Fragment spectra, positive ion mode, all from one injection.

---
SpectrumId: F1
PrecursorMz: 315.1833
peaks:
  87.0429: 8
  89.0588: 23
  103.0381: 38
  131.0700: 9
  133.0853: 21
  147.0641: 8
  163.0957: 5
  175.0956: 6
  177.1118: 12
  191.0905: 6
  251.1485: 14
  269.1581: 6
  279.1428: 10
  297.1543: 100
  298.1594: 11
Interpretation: Likely magnesium adduct ion: MgC15H31O3S+. It comes off at 2.2 min.

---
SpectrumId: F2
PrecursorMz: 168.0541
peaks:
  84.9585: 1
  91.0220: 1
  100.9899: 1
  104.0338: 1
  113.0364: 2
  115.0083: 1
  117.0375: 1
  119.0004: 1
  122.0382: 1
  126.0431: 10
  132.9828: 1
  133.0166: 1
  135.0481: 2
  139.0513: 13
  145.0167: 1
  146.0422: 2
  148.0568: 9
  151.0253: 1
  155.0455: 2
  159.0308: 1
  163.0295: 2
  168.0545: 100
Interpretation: Precursor loses C2H2O to 126.0431. It comes off at 2.3 min.

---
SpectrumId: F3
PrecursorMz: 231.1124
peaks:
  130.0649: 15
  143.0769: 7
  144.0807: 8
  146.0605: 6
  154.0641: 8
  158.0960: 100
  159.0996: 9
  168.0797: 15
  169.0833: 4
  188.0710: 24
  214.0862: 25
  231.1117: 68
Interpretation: Likely Tetrahydroharman-3-carboxylic acid, CC1NC(C(=O)O)Cc2c1[nH]c1ccccc21 (C13H14N2O2, [M+H]+). Likely class: Harmala alkaloids. It comes off at 2.3 min.
Assigned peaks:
  130.0649 C9H8N+ indolylmethyl (quinolinium)
  144.0807 C10H10N+ (loss of C3H5NO2)
  146.0605 C9H8NO+ (loss of C4H7NO)
  154.0641 C11H8N+ (loss of C2H7NO2)
  158.0960 C11H12N+ (loss of C2H3NO2)
  168.0797 C12H10N+ (loss of CH5NO2)
  214.0862 C13H12NO2+ (loss of NH3)
  231.1117 precursor
Ranked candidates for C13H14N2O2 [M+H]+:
  Tetrahydroharman-3-carboxylic acid, CC1NC(C(=O)O)Cc2c1[nH]c1ccccc21 (0.73)
  none of these (0.27)

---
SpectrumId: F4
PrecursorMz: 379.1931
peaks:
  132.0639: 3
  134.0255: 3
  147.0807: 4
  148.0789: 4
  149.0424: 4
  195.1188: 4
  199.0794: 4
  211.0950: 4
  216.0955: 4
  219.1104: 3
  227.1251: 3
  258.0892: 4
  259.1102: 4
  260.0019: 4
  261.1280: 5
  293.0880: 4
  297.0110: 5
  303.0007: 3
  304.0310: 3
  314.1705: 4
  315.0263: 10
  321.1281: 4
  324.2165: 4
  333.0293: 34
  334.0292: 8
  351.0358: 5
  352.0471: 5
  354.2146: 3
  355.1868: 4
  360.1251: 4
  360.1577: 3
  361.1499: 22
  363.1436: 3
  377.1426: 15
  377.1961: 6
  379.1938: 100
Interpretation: Ion formula probably C15H32NaO9+. This ion alone may not settle the call. It comes off at 2.3 min.

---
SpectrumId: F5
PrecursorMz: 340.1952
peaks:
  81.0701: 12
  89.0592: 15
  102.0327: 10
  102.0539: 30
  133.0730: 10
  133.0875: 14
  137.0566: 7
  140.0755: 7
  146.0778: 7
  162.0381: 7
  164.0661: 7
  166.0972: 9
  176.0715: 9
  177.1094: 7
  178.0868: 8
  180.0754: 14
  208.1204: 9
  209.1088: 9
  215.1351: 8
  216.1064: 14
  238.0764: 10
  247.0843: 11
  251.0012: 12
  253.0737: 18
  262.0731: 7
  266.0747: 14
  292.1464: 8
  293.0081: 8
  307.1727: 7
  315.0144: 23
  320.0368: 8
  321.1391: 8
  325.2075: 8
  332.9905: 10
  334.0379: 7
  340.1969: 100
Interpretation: Fragments with one fitting formula: 102.0539 C4H8NO2+, 102.0327 C7H4N+, 89.0592 C4H9O2+, 81.0701 C6H9+. Often a marker: 89.0592 (polyethylene glycol unit); isomers are possible. It comes off at 2.3 min.

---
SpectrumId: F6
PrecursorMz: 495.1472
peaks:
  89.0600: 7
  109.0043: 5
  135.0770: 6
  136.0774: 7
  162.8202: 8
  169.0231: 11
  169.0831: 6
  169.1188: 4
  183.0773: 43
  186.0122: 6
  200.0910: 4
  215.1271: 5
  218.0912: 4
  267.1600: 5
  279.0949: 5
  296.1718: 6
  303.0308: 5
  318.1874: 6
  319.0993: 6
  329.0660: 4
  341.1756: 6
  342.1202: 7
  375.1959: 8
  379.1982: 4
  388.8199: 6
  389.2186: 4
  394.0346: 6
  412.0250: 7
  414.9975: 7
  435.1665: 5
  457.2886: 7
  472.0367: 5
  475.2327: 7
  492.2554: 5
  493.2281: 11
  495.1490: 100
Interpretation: Fragments with one fitting formula: 169.0231 C6H5N2O4+, 89.0600 C4H9O2+. Often a marker: 89.0600 (polyethylene glycol unit); isomers are possible. It comes off at 2.4 min.

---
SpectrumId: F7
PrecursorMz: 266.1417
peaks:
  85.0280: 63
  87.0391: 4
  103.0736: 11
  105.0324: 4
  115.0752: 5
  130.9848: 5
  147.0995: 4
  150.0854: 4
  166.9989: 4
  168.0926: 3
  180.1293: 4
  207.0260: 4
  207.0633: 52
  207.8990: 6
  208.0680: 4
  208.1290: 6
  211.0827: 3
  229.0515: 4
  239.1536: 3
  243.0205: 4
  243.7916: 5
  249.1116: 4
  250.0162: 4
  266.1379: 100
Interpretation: Fragments with one fitting formula: 115.0752 C6H11O2+. It comes off at 2.4 min.

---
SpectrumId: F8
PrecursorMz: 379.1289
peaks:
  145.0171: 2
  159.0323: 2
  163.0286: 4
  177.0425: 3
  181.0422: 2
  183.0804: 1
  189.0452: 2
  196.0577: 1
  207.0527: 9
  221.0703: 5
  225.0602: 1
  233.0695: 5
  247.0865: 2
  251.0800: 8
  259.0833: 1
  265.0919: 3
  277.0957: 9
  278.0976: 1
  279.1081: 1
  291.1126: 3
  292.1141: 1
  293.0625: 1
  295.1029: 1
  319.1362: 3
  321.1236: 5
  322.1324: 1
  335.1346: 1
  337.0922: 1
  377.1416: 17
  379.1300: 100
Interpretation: Precursor loses C5H8O4 to 247.0865, C6H10O4 to 233.0695. It comes off at 2.4 min.

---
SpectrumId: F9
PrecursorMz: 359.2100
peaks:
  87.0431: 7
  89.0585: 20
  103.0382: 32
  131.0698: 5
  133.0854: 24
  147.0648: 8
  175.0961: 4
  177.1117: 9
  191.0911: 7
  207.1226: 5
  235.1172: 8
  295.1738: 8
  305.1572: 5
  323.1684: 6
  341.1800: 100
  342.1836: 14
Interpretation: Likely magnesium adduct ion: MgC17H35O4S+. It comes off at 2.4 min.

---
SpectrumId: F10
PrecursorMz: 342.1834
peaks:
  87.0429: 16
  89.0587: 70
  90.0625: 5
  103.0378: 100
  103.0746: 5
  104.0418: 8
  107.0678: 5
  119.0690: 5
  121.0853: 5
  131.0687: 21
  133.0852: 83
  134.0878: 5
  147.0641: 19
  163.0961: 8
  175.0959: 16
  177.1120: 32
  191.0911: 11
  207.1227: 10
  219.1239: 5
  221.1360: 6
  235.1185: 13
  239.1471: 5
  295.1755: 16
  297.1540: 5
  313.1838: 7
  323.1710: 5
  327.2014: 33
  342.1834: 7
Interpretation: Likely magnesium adduct ion: MgC11H30N2O8+. It comes off at 2.4 min.

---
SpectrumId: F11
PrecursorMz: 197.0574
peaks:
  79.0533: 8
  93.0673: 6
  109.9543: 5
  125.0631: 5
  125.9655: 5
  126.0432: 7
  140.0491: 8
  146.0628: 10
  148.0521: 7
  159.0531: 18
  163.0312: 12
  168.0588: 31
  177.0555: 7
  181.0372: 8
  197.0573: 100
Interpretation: Ion formula probably C11H10NaO2+. This ion alone may not settle the call. It comes off at 2.5 min.

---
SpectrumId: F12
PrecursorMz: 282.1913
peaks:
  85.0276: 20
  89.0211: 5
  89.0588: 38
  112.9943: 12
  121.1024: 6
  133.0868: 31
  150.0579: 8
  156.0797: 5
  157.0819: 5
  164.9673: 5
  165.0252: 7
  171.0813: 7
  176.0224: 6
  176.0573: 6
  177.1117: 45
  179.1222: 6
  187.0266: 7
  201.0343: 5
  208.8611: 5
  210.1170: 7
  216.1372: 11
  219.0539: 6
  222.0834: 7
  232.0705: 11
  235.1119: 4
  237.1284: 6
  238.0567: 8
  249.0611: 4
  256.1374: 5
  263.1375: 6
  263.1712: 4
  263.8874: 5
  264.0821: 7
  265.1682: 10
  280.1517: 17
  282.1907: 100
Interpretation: Ion formula probably C12H28NO6+. It comes off at 2.5 min.

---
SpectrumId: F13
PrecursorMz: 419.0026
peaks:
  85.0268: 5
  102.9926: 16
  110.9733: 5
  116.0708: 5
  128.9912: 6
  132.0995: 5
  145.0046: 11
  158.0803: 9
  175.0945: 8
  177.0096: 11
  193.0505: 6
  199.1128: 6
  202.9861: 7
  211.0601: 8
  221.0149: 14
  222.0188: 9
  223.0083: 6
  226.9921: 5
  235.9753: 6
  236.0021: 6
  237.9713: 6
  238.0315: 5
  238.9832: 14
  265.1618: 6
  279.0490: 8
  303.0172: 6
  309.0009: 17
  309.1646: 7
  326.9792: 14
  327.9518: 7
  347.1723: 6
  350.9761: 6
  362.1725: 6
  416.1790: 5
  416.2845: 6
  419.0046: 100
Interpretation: Ion formula probably C12H19Cl3NaO8+. This scan alone may not settle the call. It comes off at 2.5 min.

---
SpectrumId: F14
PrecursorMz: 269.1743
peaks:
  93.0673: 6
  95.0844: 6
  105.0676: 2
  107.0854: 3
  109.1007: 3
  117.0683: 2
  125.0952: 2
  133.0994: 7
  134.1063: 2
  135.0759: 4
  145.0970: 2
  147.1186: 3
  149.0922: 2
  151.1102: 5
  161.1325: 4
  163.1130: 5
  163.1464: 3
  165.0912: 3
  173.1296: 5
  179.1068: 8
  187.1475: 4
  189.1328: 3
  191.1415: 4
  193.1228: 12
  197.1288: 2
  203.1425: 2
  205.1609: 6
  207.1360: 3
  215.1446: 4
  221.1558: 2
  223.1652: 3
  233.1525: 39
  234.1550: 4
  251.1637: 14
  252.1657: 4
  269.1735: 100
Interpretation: Composition C15H25O4+; not identified further. This scan alone may not settle the call. It comes off at 2.5 min.
Assigned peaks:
  95.0844 C7H11+
  107.0854 C8H11+
  109.1007 C8H13+
  125.0952 C8H13O+
  161.1325 C12H17+
  165.0912 C10H13O2+
  179.1068 C11H15O2+ (loss of C4H10O2)
  187.1475 C14H19+ (loss of CH6O4)
  191.1415 C13H19O+ (loss of C2H6O3)
  203.1425 C14H19O+ (loss of CH6O3)
  233.1525 C15H21O2+ (loss of 2 H2O)
  251.1637 C15H23O3+ (loss of H2O)
  269.1735 precursor

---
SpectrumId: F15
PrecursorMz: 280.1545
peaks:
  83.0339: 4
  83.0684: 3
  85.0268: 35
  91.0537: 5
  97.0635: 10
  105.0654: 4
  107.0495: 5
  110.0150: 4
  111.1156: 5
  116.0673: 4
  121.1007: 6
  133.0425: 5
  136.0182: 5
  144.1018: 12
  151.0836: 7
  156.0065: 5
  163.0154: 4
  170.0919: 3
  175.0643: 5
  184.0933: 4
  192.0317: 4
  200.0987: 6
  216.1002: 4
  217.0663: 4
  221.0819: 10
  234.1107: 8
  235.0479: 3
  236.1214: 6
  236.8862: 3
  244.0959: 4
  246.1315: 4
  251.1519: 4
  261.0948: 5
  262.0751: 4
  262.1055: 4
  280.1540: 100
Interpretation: Ion formula probably C15H22NO4+. It comes off at 2.5 min.

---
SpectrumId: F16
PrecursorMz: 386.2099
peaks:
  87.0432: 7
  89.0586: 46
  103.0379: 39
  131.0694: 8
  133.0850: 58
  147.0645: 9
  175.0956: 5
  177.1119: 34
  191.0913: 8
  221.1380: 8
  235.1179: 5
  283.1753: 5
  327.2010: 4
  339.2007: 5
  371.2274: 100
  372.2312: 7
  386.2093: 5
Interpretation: Likely magnesium adduct ion: MgC13H34N2O9+. It comes off at 2.5 min.

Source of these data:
Source: Homo sapiens
Instrument: maXis impact HD
Material: stool (fecal swab)
Method: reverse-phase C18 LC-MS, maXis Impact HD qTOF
Extract: 90% ethanol-water
Dataset: American Gut Phase 1 - Metabolomics
